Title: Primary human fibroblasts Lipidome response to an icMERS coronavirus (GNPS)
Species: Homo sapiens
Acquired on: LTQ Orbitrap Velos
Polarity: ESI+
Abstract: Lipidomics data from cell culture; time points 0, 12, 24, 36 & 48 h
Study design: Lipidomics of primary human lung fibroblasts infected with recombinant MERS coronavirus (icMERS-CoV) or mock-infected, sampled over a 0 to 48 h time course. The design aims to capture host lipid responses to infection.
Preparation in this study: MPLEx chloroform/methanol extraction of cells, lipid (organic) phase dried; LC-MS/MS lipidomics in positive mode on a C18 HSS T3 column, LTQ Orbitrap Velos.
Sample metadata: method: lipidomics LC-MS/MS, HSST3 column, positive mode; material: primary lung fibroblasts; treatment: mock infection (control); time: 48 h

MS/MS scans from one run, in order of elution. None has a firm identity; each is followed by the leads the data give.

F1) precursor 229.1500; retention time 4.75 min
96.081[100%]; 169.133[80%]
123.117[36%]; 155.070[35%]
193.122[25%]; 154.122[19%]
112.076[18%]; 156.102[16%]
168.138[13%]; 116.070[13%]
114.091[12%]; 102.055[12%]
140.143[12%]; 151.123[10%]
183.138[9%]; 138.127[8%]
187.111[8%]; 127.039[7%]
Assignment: Small ions: 96.081 C6H10N+. No formula scored well. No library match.

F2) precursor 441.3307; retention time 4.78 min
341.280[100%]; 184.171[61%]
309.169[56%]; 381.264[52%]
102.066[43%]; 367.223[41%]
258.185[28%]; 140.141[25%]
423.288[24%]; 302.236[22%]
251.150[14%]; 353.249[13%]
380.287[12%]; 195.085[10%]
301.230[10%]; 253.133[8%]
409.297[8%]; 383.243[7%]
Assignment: Tentative composition C24H45N2O5+. A better scan would help confirm this. Much of the strong signal is not assigned to this ion.

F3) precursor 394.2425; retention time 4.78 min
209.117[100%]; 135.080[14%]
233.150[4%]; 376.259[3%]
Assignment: Ranked ion formulas (unconfirmed): C18H36NO8+ 0.66. The first would be C18H32O8 as [M+NH4]+. Under C18H36NO8+: main product ions: 209.117 C12H17O3+, 135.080 C9H11O+. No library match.

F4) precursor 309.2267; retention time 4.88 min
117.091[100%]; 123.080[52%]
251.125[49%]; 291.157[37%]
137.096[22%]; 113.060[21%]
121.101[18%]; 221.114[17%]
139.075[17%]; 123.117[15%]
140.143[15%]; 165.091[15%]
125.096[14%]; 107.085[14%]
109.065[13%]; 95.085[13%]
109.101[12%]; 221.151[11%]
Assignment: [M+H]+ of C15H32O6; a weak lead is PPG (5), CC(O)COC(C)COC(C)COC(C)COC(C)CO or something close to it. Confidence 0.51.
Peak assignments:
  m/z 95.085 C7H11+
  m/z 107.085 C8H11+
  m/z 109.065 C7H9O+
  m/z 109.101 C8H13+
  m/z 113.060 C6H9O2+
  m/z 117.091 C6H13O2+
  m/z 121.101 C9H13+
  m/z 123.080 C8H11O+
  m/z 123.117 C9H15+
  m/z 125.096 C8H13O+
  m/z 137.096 C9H13O+
  m/z 139.075 C8H11O2+
  m/z 165.091 C10H13O2+
Ranked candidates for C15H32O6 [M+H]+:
  PPG (5), CC(O)COC(C)COC(C)COC(C)COC(C)CO, p=24%
  1,2,3-Tris((1-ethoxy)ethoxy)propane, CCOC(C)OCC(COC(C)OCC)OC(C)OCC, p=8%
  something else, p=68%

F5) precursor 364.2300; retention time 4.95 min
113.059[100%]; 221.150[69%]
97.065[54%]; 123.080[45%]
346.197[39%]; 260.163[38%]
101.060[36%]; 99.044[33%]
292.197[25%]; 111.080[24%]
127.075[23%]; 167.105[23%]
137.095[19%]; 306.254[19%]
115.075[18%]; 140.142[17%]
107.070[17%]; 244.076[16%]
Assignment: Small ions: 123.080 C8H11O+, 107.070 C4H11O3+, 101.060 C5H9O2+, 99.044 C5H7O2+, 97.065 C6H9O+. No formula scored well. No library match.

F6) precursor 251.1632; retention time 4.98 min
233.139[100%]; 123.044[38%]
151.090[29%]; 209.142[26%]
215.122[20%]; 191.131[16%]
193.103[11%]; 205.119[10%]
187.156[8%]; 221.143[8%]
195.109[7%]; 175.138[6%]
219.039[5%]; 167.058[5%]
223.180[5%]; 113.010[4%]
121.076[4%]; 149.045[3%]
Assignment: Tentative composition C15H23O3+. A better scan would help confirm this. Much of the strong signal is not assigned to this ion.

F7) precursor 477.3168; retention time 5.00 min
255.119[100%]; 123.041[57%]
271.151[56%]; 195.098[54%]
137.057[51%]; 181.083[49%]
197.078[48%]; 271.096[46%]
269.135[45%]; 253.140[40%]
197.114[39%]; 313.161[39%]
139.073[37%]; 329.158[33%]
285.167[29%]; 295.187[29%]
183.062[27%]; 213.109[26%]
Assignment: No formula scored well. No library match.

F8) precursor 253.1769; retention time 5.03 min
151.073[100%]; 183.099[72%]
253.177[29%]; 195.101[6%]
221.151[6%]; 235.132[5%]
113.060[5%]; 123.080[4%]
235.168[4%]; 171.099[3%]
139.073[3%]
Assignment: Ranked ion formulas (unconfirmed): C13H26NaO3+ 0.13. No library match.

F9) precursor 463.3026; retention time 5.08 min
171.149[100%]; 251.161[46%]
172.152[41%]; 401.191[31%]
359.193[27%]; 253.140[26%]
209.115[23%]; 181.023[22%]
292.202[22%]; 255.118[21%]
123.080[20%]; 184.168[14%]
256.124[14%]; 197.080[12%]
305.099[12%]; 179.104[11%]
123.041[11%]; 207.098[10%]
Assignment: Small ions: 123.080 C8H11O+. No formula scored well. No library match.

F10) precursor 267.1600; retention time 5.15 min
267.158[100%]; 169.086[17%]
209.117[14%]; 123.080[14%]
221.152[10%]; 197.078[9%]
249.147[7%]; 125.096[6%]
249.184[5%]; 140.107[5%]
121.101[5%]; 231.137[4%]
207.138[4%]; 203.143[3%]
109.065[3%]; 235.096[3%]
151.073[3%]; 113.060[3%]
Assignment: Small ions: 125.096 C8H13O+, 123.080 C8H11O+, 121.101 C9H13+, 113.060 C6H9O2+, 109.065 C7H9O+. No formula scored well. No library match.

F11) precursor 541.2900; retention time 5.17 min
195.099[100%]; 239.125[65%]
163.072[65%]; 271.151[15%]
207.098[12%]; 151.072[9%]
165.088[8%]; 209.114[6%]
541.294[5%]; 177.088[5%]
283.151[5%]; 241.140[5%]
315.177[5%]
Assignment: Ranked ion formulas (unconfirmed): C33H42NaO5+ 0.08. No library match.

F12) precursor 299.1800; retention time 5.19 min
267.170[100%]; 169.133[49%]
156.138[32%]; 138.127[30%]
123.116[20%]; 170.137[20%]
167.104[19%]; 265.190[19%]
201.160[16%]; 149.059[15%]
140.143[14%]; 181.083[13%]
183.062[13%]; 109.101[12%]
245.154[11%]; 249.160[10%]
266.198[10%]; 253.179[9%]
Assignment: Small ions: 140.143 C9H18N+, 138.127 C9H16N+, 123.116 C9H15+, 109.101 C8H13+. No formula scored well. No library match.

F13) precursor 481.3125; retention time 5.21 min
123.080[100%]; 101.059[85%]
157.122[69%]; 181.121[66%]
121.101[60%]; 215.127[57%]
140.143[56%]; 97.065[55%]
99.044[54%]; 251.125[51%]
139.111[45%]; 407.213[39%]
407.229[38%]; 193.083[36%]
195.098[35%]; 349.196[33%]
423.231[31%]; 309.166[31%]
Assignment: Small ions: 140.143 C9H18N+, 121.101 C9H13+, 97.065 C6H9O+. No formula scored well. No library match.

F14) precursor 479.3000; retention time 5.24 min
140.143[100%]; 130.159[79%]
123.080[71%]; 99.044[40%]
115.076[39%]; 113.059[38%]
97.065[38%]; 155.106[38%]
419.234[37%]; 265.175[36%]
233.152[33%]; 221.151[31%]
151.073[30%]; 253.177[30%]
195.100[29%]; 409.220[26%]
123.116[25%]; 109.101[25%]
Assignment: Small ions: 140.143 C9H18N+, 130.159 C8H20N+, 123.116 C9H15+, 123.080 C8H11O+, 115.076 C6H11O2+, 109.101 C8H13+, 99.044 C5H7O2+. Ranked ion formulas (unconfirmed): C28H39N4O3+ 0.09. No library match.

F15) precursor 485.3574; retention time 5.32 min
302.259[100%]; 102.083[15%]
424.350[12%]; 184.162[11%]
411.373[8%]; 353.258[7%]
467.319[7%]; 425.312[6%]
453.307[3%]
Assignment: Likely formula C26H48N2O6 ([M+H]+, ion C26H49N2O6+). A better scan would help confirm this. Confidence 0.88.
Peak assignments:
  m/z 302.259 C21H34O+•
  m/z 353.258 C23H33N2O+
Ranked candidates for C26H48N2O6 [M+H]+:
  CC1(C)CC(OC(=O)CCC(=O)OC2CC(C)(C)N(CCO)C(C)(C)C2)CC(C)(C)N1CCO, p=40%
  CCON1C(C)(C)CC(OC(=O)CCC(=O)OC2CC(C)(C)N(OCC)C(C)(C)C2)CC1(C)C, p=7%
  something else, p=53%

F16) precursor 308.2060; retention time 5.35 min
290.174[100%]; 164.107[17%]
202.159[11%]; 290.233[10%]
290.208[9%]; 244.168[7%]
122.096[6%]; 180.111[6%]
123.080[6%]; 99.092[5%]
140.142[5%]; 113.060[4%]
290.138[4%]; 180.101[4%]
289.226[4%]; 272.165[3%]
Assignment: Small ions: 123.080 C8H11O+, 99.092 C5H11N2+. No formula scored well. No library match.

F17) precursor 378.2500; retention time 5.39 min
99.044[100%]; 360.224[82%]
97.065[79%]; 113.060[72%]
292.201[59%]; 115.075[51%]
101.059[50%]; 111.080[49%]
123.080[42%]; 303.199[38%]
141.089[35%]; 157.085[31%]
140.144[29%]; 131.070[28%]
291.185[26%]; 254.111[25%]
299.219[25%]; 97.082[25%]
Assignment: Small ions: 115.075 C6H11O2+, 113.060 C6H9O2+. No formula scored well. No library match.

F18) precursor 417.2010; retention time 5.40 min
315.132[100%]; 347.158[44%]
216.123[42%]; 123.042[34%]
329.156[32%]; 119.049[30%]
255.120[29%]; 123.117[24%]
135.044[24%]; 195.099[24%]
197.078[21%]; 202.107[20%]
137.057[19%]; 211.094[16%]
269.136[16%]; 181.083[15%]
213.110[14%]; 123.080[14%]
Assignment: Small ions: 123.117 C9H15+. No formula scored well. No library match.

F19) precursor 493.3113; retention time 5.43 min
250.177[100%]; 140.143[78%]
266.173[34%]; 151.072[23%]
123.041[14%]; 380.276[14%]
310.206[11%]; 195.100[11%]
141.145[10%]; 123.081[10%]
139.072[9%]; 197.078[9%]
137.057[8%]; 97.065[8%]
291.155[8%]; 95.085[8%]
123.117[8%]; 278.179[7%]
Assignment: Small ions: 140.143 C9H18N+, 123.117 C9H15+, 123.081 C8H11O+, 97.065 C6H9O+, 95.085 C7H11+. No formula scored well. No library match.

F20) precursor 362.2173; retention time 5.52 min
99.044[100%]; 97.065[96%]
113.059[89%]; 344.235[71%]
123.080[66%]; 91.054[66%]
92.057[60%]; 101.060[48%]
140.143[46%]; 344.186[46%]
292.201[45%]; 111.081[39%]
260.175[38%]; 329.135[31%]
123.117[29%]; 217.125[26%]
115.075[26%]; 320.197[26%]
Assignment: Ion formula C17H32NO7+; adduct and structure open. A better scan would help confirm this. Confidence 0.91.
Peak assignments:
  m/z 91.054 C7H7+
  m/z 97.065 C6H9O+
  m/z 99.044 C5H7O2+
  m/z 101.060 C5H9O2+
  m/z 111.081 C7H11O+
  m/z 113.059 C6H9O2+
  m/z 115.075 C6H11O2+
  m/z 123.080 C8H11O+
  m/z 123.117 C9H15+

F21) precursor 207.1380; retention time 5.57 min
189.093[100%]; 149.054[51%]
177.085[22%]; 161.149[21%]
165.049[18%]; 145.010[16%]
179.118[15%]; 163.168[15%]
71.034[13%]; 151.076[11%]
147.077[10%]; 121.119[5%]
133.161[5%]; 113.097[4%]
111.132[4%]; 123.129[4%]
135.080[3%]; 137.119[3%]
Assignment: Ion formula C13H19O2+; adduct and structure open. A better scan would help confirm this. Much of the strong signal is not assigned to this ion.

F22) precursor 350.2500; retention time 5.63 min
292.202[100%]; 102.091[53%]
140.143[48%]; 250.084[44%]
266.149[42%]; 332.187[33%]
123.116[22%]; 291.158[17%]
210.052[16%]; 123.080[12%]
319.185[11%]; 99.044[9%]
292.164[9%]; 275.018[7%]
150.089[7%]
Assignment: Small ions: 140.143 C9H18N+, 123.116 C9H15+, 123.080 C8H11O+, 102.091 C5H12NO+, 99.044 C5H7O2+. No formula scored well. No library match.

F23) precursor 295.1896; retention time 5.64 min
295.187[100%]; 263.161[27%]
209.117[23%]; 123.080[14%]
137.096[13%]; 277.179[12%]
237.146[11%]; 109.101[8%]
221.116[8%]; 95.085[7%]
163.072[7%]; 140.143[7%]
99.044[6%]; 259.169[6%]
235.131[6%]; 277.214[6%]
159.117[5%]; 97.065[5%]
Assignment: Precursor loses H2O to 277.179, 2 H2O to 259.169. Small ions: 159.117 C12H15+, 140.143 C9H18N+, 137.096 C9H13O+, 123.080 C8H11O+, 109.101 C8H13+, 99.044 C5H7O2+, 97.065 C6H9O+, 95.085 C7H11+. No formula scored well. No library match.

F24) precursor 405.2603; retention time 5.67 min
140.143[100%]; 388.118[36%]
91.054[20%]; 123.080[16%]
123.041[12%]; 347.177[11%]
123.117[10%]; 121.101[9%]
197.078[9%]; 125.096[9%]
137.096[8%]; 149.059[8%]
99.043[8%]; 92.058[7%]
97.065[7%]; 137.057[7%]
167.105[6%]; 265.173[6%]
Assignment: Small ions: 140.143 C9H18N+, 137.096 C9H13O+, 123.117 C9H15+, 121.101 C9H13+, 97.065 C6H9O+, 91.054 C7H7+. Commonly read as 91.054 (benzyl or tropylium), though other structures fit. No formula scored well. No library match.

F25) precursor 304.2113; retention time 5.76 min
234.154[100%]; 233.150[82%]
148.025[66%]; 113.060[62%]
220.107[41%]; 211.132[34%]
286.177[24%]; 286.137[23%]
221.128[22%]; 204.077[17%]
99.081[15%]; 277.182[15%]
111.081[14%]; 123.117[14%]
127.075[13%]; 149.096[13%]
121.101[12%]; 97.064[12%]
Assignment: Small ions: 123.117 C9H15+, 113.060 C6H9O2+, 111.081 C7H11O+, 99.081 C6H11O+. No formula scored well. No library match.
